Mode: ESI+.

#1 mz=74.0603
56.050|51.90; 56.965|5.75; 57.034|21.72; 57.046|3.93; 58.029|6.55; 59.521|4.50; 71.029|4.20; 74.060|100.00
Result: Ion C3H8NO+, likely [M+H]+ of C3H7NO; structure open. Estimated probability 0.99. Retention 1.5 min.
Peak formulas, by exact mass: 56.050 = C3H6N+ loss of H2O; 57.034 = C3H5O+ loss of NH3; 58.029 = C2H4NO+ loss of CH4; 74.060 = C3H8NO+ precursor
Structure candidates for C3H7NO [M+H]+, most likely first: 0.39 Aminoacetone, CC(=O)CN; 0.04 Propanamide, CCC(N)=O; 0.03 3-Aminopropanal, NCCC=O; 0.54 none of these

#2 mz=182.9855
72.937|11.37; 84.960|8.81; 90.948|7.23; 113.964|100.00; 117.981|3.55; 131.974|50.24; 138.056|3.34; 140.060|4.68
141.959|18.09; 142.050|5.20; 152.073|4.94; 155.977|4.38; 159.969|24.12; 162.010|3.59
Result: Reads as inorganic or metal-containing ion. Estimated probability 0.80. Retention 1.5 min.

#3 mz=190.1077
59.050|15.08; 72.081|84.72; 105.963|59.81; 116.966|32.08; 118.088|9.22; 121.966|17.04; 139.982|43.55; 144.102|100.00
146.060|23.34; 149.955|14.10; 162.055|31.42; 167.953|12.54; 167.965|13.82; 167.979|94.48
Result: Composition C8H16NO4+; not identified further. Much of the strong signal is not assigned to this ion. Retention 1.5 min.

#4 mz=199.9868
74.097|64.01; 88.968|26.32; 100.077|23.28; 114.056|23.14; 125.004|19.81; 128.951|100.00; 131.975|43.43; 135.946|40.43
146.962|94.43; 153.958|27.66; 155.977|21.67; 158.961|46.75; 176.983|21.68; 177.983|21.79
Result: Reads as inorganic or metal-containing ion. Estimated probability 0.80. Retention 1.6 min.

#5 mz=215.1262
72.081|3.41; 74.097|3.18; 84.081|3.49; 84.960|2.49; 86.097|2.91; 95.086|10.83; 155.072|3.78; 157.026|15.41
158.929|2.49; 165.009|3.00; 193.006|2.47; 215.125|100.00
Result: Fragments with one fitting formula: 86.097 C5H12N+, 84.081 C5H10N+, 74.097 C4H12N+, 72.081 C4H10N+. Formula: undetermined. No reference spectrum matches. Retention 1.6 min.

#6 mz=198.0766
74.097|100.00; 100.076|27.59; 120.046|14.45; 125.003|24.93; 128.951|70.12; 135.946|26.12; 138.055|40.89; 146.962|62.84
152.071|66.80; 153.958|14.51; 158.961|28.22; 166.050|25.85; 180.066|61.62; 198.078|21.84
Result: Best ion formula, uncertain: C9H12NO4+. A better scan would help confirm this. Retention 1.6 min.

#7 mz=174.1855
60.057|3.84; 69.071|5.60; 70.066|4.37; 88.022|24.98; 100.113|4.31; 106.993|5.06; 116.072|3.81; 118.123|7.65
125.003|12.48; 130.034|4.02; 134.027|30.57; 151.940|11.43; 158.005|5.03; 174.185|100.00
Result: Composition C10H24NO+; not identified further. Retention 1.6 min.

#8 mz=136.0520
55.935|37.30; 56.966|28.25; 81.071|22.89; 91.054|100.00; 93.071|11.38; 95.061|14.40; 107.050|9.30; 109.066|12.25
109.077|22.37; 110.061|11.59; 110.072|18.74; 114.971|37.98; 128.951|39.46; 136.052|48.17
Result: Fragments with one fitting formula: 107.050 C7H7O+, 91.054 C7H7+, 81.071 C6H9+. Formula: undetermined. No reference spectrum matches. Retention 1.7 min.

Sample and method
Organism or sample type: Mus musculus
Instrument: Q-Exactive
Preparation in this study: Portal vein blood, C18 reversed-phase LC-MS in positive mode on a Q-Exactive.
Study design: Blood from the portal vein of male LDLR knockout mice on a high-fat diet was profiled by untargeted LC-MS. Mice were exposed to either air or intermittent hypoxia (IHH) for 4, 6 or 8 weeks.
This injection: method: C18 reversed-phase, positive mode, Q-Exactive; material: portal vein blood; latitude and longitude as deposited: 32.84 N, 117.26 W; time: 8 weeks; genotype: LDLR knockout; treatment: air (control); medium: high-fat diet
Study: Mouse Blood Metabolites
Keywords: Mouse, Blood
